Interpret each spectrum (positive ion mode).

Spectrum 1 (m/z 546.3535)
110.0710 | 15 <C5H8N3+>; 156.0761 | 52 <C6H10N3O2+>; 157.0807 | 5; 189.0542 | 20 <C11H9O3+>; 274.1436 | 100 <C16H20NO3+>; 275.1463 | 17; 337.2525 | 7 <C24H33O+>; 338.2528 | 4 <C16H36NO6+>; 492.3204 | 24 <C30H42N3O3+ (3 H2O lost)>; 493.3254 | 7; 510.3317 | 27 <C30H44N3O4+ (2 H2O lost)>; 511.3333 | 10; 528.1019 | 6; 528.3426 | 18 <C30H46N3O5+ (H2O lost)>; 529.3446 | 6; 546.3530 | 47 <precursor>
Result: [M+H]+ of C30H47N3O6; probably His-CA, CC(CCC(=O)NC(Cc1cnc[nH]1)C(=O)O)C1CCC2C3C(O)CC4CC(O)CCC4(C)C3CC(O)C12C or a near isomer. This scan alone may not settle the call. tR 5.6 min.
Structure candidates for C30H47N3O6 [M+H]+, most likely first: CC(CCC(=O)O)C1CCC2C3C(O)CC4CC(NC(Cc5cnc[nH]5)C(=O)O)CCC4(C)C3CC(O)C12C 0.23 | His-CA, CC(CCC(=O)NC(Cc1cnc[nH]1)C(=O)O)C1CCC2C3C(O)CC4CC(O)CCC4(C)C3CC(O)C12C 0.20 | CC(CCC(=O)c1ncc(CC(N)C(=O)O)[nH]1)C1CCC2C3C(O)CC4CC(O)CCC4(C)C3CC(O)C12C 0.04 | other 0.53

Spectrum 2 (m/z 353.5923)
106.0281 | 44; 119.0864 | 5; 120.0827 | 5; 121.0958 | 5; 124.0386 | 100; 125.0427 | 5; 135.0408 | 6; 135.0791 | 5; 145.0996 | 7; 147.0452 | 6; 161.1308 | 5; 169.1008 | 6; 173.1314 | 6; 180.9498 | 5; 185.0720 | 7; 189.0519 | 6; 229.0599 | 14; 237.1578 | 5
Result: No formula scored well. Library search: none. tR 5.6 min.

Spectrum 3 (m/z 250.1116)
124.0397 | 5; 134.0459 | 57 <C5H4N5+ (C6H12S lost)>; 135.0509 | 4; 140.0312 | 5; 165.0224 | 27 <C6H5N4S+ (C5H11N lost)>; 167.0240 | 8; 169.0996 | 4; 182.0495 | 100 <C6H8N5S+ (C5H8 lost)>; 183.0504 | 18; 184.0460 | 4; 194.0495 | 13 <C7H8N5S+ (C4H8 lost)>; 250.1116 | 4 <precursor>
Result: Ion formula probably C11H16N5S+. This scan alone may not settle the call. tR 5.7 min.
Structure candidates for C11H15N5S [M+H]+, most likely first: N-(3-methylbut-2-enyl)-2-methylsulfanyl-7H-purin-6-amine, CSc1nc(NCC=C(C)C)c2[nH]cnc2n1 0.25 | 2-methylsulfanyl-N-pent-1-enyl-7H-purin-6-amine, CCCC=CNc1nc(SC)nc2nc[nH]c12 0.03 | other 0.72

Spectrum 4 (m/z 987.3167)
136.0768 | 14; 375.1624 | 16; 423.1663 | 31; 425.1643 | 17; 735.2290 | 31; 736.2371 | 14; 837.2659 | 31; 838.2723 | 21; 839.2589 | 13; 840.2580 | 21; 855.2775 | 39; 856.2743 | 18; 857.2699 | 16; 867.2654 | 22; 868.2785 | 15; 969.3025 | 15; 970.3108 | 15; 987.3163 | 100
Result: Neutral losses: H2O to 969.3025, C5H8O4 to 855.2775. No formula scored well. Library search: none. tR 5.8 min.

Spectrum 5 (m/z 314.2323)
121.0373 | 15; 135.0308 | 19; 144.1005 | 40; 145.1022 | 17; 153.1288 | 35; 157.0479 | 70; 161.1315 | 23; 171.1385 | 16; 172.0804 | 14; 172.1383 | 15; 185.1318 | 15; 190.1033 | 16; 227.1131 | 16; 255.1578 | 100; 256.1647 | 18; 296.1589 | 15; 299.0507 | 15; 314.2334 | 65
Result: Ion formula probably C17H32NO4+. tR 5.9 min.

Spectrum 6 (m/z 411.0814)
137.0588 | 14 <C8H9O2+>; 160.0391 | 12 <C9H6NO2+>; 178.0492 | 16 <C9H8NO3+>; 204.0286 | 14 <C10H6NO4+>; 259.0868 | 10 <C17H11N2O+ (C3H4O7 lost)>; 316.0558 | 10 <C16H12O7+•>; 319.0704 | 17 <C18H11N2O4+ (C2H4O4 lost)>; 321.0514 | 32 <C17H9N2O5+ (C3H6O3 lost)>; 331.0686 | 17; 339.0624 | 14; 347.0627 | 36 <C16H13NO8+•>; 349.0810 | 12 <C19H13N2O5+ (CH2O3 lost)>; 375.0604 | 79 <C20H11N2O6+ (2 H2O lost)>; 376.0622 | 29; 377.1496 | 10; 393.0694 | 100 <C20H13N2O7+ (H2O lost)>; 394.0746 | 44; 411.0800 | 26 <precursor>
Result: Ion formula probably C20H15N2O8+. tR 5.9 min.

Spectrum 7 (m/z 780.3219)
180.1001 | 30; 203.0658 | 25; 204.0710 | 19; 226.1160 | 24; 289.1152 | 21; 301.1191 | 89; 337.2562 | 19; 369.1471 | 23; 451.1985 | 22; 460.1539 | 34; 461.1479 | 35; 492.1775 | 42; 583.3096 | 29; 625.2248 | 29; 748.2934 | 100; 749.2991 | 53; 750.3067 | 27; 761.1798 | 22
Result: Neutral losses: CH4O to 748.2934. No formula scored well. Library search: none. tR 5.9 min.

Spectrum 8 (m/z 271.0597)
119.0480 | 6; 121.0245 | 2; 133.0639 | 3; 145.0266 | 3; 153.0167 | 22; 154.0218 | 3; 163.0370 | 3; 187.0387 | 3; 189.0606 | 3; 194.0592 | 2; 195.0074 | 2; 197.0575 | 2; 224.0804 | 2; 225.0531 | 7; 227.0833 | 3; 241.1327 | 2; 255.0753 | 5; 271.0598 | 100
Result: The ion is C15H11O5+. tR 5.9 min.

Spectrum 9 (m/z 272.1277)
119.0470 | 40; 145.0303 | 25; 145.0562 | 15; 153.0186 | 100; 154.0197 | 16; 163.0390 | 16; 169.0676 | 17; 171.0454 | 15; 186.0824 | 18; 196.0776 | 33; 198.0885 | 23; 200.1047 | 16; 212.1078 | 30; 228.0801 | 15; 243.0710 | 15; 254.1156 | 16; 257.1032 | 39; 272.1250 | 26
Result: Ion formula probably C16H18NO3+. tR 5.9 min.

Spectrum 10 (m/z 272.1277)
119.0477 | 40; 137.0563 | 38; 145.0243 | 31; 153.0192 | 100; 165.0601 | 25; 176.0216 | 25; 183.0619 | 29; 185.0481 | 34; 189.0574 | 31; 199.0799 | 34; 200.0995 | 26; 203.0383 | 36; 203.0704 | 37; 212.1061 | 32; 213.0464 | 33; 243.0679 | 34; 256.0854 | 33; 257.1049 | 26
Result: Ion formula probably C16H18NO3+. tR 6.0 min.

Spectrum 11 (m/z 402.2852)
95.0855 | 11 <C7H11+>; 105.0674 | 5; 107.0853 | 9 <C8H11+>; 109.1017 | 6 <C8H13+>; 121.1013 | 12 <C9H13+>; 124.0741 | 5; 137.1324 | 27 <C10H17+>; 144.1010 | 15 <C7H14NO2+>; 155.1423 | 50 <C10H19O+>; 156.1499 | 7; 163.1477 | 28 <C12H19+>; 164.1503 | 9; 181.1579 | 8 <C12H21O+>; 199.1700 | 14; 223.1683 | 8 <C14H23O2+ (C7H17NO4 lost)>; 241.1792 | 8 <C14H25O3+ (C7H15NO3 lost)>; 325.1985 | 19 <C18H29O5+ (C3H11NO lost)>; 402.2841 | 100 <precursor>
Result: C21H40NO6+; most likely C21H39NO6 as [M+H]+. No structure assigned. tR 6.0 min.

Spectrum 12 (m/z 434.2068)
106.0644 | 7 <C7H8N+>; 144.0444 | 100 <C9H6NO+>; 145.0483 | 11; 147.1152 | 6; 148.0747 | 18 <C9H10NO+>; 166.0856 | 19 <C9H12NO2+>; 192.0650 | 8 <C10H10NO3+>; 207.1111 | 6 <C11H15N2O2+>; 247.1238 | 16 <C17H15N2+ (C8H13NO4 lost)>; 249.0991 | 7; 263.1196 | 9; 291.1125 | 19 <C18H15N2O2+ (C7H13NO2 lost)>; 291.1717 | 6; 292.1125 | 5 <C22H14N+ (C3H14N2O4 lost)>; 309.1238 | 32 <C18H17N2O3+ (C7H11NO lost)>; 310.1234 | 10 <C22H16NO+ (C3H12N2O3 lost)>; 431.2713 | 9; 432.2773 | 10
Result: C25H28N3O4+; most likely C25H27N3O4 as [M+H]+. No structure assigned. tR 6.0 min.

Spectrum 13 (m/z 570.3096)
102.0664 | 37; 124.1105 | 23; 145.0986 | 23; 146.0931 | 24; 161.1344 | 25; 180.1018 | 41 <C10H14NO2+>; 188.1025 | 23; 337.2511 | 23 <C24H33O+>; 353.1719 | 37; 355.2623 | 34 <C24H35O2+>; 356.2592 | 26; 375.1698 | 25 <C17H29NO6S+•>; 377.1622 | 31 <C17H29O7S+ (C12H19NO lost)>; 394.3067 | 41 <C24H42O4+•>; 412.3212 | 100; 447.2410 | 28 <C22H39O7S+ (C7H9NO lost)>; 472.3409 | 27 <C29H46NO4+ (H2O4S lost)>; 570.3045 | 45 <precursor>
Result: C29H48NO8S+; most likely C29H47NO8S as [M+H]+. No structure assigned. Likely class: Steroids and steroid derivatives. This scan alone may not settle the call. tR 6.0 min.

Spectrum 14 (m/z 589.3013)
180.0975 | 7 <C5H14N3O4+>; 289.1531 | 8 <C16H21N2O3+>; 301.1553 | 8 <C17H21N2O3+>; 333.1809 | 14 <C18H25N2O4+>; 346.1923 | 25; 347.1910 | 7 <C14H27N4O6+>; 348.2065 | 30 <C22H26N3O+>; 392.1951 | 20 <C23H26N3O3+ (C10H15NO3 lost)>; 405.2025 | 15 <C21H29N2O6+ (C12H12N2 lost)>; 406.2110 | 14 <C24H28N3O3+ (C9H13NO3 lost)>; 421.2352 | 36; 447.2121 | 10 <C26H29N3O4+•>; 462.1996 | 8 <C26H28N3O5+ (C7H13NO lost)>; 463.2014 | 8 <C30H27N2O3+ (C3H14N2O3 lost)>; 464.2160 | 100 <C26H30N3O5+ (C7H11NO lost)>; 465.2226 | 98 <C26H31N3O5+•>; 466.2310 | 40 <C26H32N3O5+ (C7H9NO lost)>; 589.2991 | 33 <precursor>
Result: C33H41N4O6+; most likely C33H40N4O6 as [M+H]+. No structure assigned. Likely class: Tetrapyrroles and derivatives. tR 6.1 min.
Structure candidates for C33H40N4O6 [M+H]+, most likely first: CC=C1C(=CC2=NC(=Cc3[nH]c(CC4NC(=O)C(CC)=C4C)c(C)c3CCC(=O)O)C(CCC(=O)O)=C2C)NC(=O)C1C (in silico) 0.13 | other 0.87

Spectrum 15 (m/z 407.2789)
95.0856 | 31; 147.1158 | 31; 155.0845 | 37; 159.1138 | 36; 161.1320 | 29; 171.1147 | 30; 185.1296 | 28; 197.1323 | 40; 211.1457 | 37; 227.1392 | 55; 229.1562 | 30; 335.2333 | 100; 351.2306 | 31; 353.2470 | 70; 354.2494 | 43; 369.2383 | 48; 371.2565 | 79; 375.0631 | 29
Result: The ion is C24H39O5+. Some main peaks are unassigned, so the spectrum may be mixed. tR 6.2 min.

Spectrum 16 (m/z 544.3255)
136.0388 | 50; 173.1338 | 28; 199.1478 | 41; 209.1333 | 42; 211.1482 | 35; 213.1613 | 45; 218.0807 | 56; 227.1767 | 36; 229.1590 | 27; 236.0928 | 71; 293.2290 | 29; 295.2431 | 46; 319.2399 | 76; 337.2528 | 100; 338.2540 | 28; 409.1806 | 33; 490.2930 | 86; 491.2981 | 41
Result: Ion formula probably C31H46NO7+. tR 6.2 min.

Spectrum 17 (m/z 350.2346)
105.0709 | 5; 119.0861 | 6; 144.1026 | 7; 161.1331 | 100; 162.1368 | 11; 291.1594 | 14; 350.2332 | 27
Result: Neutral losses: C3H9N to 291.1594. By mass alone: 119.0861 C9H11+. No formula scored well. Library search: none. tR 6.2 min.

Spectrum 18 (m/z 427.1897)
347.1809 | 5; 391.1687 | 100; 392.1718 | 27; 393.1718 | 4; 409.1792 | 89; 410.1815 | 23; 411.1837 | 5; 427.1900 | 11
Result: Neutral losses: H2O to 409.1792, 2 H2O to 391.1687. No formula scored well. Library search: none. tR 6.2 min.

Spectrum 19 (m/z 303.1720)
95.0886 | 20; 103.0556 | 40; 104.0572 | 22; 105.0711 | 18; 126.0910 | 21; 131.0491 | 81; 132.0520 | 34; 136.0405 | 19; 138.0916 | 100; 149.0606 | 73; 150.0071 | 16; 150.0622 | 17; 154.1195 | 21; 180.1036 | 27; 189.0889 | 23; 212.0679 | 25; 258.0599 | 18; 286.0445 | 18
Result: Ion formula probably C17H23N2O3+. This scan alone may not settle the call. tR 6.3 min.

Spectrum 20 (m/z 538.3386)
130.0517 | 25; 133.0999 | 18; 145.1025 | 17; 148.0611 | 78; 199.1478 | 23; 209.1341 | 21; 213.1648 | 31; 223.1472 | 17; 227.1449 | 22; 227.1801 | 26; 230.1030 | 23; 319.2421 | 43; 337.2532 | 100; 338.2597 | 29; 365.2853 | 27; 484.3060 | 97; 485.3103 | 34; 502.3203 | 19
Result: The ion is C29H48NO8+. This scan alone may not settle the call. tR 6.3 min.

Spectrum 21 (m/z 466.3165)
157.1007 | 18 <C12H13+>; 158.0816 | 25 <C7H12NO3+ from *C(C)CCC(=O)NCC(=O)O>; 159.1160 | 19 <C12H15+>; 161.1315 | 21 <C12H17+>; 183.1163 | 17 <C14H15+>; 199.1483 | 25 <C15H19+>; 209.1318 | 48 <C16H17+>; 213.1626 | 28 <C16H21+>; 225.1625 | 21 <C17H21+>; 227.1411 | 31 <C16H19O+>; 227.1779 | 24 <C17H23+>; 229.1592 | 21 <C16H21O+>; 243.1771 | 20; 319.2432 | 58; 337.2523 | 83 <C24H33O+ (C2H11NO5 lost)>; 338.2548 | 17; 412.2840 | 100 <C26H38NO3+ (3 H2O lost)>; 413.2872 | 32
Result: Likely glycocholic acid, CC(CCC(=O)NCC(=O)O)C1CCC2C3C(O)CC4CC(O)CCC4(C)C3CC(O)C12C (C26H43NO6, [M+H]+). Likely class: Steroids and steroid derivatives. tR 6.4 min.
Structure candidates for C26H43NO6 [M+H]+, most likely first: glycocholic acid, CC(CCC(=O)NCC(=O)O)C1CCC2C3C(O)CC4CC(O)CCC4(C)C3CC(O)C12C 0.87 | other 0.13

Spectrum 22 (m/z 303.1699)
124.0758 | 15 <C7H10NO+ (C10H13NO2 lost)>; 138.0916 | 7 <C8H12NO+ (C9H11NO2 lost)>; 142.0721 | 7; 148.0760 | 17 <C9H10NO+ (C8H13NO2 lost)>; 166.0860 | 18 <C9H12NO2+ (C8H11NO lost)>; 180.1020 | 7 <C10H14NO2+ (C7H9NO lost)>; 213.1027 | 9 <C13H13N2O+ (C4H10O2 lost)>; 214.1117 | 10; 215.1176 | 17 <C13H15N2O+ (C4H8O2 lost)>; 215.1531 | 8 <C14H19N2+ (C3H4O3 lost)>; 226.1228 | 8 <C15H16NO+ (C2H7NO2 lost)>; 228.1245 | 16 <C14H16N2O+•>; 229.1324 | 12 <C14H17N2O+ (C3H6O2 lost)>; 230.1408 | 17 <C14H18N2O+•>; 243.1488 | 100 <C15H19N2O+ (C2H4O2 lost)>; 244.1536 | 16; 285.1580 | 7 <C17H21N2O2+ (H2O lost)>; 303.1699 | 28 <precursor>
Result: [M+H]+ of C17H22N2O3; a weak lead is CCC1=C(C)C(=O)NC1=Cc1[nH]c(C)c(CCC(=O)O)c1C or something close to it. Likely class: Tetrapyrroles and derivatives. tR 6.4 min.
Structure candidates for C17H22N2O3 [M+H]+, most likely first: CCC1=C(C)C(=O)NC1=Cc1[nH]c(C)c(CCC(=O)O)c1C 0.20 | CCC1=C(CC)C(=Cc2[nH]cc(CCC(=O)O)c2C)NC1=O 0.04 | CCC1=C(C)C(=O)NC1=Cc1cc(C)c(CCCC(=O)O)[nH]1 0.03 | other 0.73

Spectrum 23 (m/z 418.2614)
95.0838 | 14; 109.1018 | 37 <C8H13+>; 119.0865 | 13; 121.0997 | 19; 122.0269 | 26 <C3H8NO2S+>; 132.0107 | 15 <C4H6NO2S+>; 133.1007 | 31 <C10H13+>; 135.1170 | 20 <C10H15+>; 137.1309 | 19; 155.1064 | 100 <C9H15O2+>; 161.1319 | 79 <C12H17+>; 173.1177 | 28 <C9H17O3+>; 179.1433 | 31 <C12H19O+>; 230.1199 | 20 <C11H20NO2S+ (C10H20O3 lost)>; 279.2317 | 13 <C18H31O2+ (C3H9NO3S lost)>; 294.1357 | 39 <C12H24NO5S+ (C9H16 lost)>; 295.1380 | 14; 389.0877 | 25
Result: C21H40NO5S+; most likely C21H39NO5S as [M+H]+. No structure assigned. tR 6.4 min.

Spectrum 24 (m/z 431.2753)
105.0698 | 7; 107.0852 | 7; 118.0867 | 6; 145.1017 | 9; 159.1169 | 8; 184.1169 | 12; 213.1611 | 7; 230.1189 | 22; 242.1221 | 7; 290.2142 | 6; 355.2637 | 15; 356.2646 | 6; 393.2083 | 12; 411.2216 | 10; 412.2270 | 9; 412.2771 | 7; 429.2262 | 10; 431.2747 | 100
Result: Ion formula probably C24H40NaO5+. Another ion of the same compound would help confirm this. tR 6.5 min.

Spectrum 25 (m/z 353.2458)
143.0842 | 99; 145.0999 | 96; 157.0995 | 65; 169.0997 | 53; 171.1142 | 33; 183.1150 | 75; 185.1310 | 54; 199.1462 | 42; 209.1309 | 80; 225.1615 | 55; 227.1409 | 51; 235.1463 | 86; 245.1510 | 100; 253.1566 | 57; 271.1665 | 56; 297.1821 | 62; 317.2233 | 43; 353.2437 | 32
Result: Ion formula probably C24H33O2+. May be an in-source fragment. tR 6.5 min.

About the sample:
The study covers: Homo sapiens, Rattus norvegicus
Acquired on: maXis
Preparation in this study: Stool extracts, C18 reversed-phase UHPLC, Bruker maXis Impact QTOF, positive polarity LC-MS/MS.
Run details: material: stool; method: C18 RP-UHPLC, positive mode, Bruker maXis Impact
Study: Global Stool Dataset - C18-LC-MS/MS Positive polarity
